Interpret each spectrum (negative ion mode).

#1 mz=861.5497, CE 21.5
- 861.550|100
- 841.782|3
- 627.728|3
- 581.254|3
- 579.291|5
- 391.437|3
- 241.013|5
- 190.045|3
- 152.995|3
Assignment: Best ion formula, uncertain: C45H82O13P-. RT 797 s.

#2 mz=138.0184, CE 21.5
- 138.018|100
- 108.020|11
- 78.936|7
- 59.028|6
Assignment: Likely inorganic or metal-containing ion. A better scan would help confirm this. RT 797 s.

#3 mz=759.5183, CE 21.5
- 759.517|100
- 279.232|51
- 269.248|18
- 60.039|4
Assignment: Ion C41H76O10P-, likely [M-H]- of C41H77O10P; structure open. Likely class: Glycerophospholipids. RT 797 s.
Fragment ions: m/z 759.517 C41H76O10P- (precursor); m/z 279.232 C18H31O2-; m/z 269.248 C17H33O2-

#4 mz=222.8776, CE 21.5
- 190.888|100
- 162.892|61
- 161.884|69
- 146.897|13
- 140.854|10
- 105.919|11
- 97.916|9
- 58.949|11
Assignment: Likely inorganic or metal-containing ion. RT 798 s.

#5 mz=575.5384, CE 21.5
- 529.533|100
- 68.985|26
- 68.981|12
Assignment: Likely inorganic or metal-containing ion. A better scan would help confirm this. RT 800 s.

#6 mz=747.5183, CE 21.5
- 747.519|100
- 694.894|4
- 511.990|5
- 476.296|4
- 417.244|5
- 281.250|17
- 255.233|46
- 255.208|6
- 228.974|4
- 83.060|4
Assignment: Best ion formula, uncertain: C40H76O10P-. RT 806 s.
Fragment ions: m/z 747.519 C40H76O10P- (precursor); m/z 255.233 C16H31O2-; m/z 228.974 C4H6O9P-

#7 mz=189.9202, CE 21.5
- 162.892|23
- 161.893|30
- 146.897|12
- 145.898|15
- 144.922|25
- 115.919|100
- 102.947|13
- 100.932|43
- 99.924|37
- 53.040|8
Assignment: Likely inorganic or metal-containing ion. RT 807 s.

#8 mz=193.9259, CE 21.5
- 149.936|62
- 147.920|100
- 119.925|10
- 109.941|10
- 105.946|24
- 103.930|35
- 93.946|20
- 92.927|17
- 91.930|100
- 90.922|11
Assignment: Likely inorganic or metal-containing ion. RT 809 s.

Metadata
Organism: Solanum lycopersicum
Instrument: Thermo Q Exactive Plus Orbitrap
Treatment: control (no waterlogging)
Strain: Moneymaker
Extract: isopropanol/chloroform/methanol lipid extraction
Method: C30 reversed phase, negative mode
Material: roots
Sample: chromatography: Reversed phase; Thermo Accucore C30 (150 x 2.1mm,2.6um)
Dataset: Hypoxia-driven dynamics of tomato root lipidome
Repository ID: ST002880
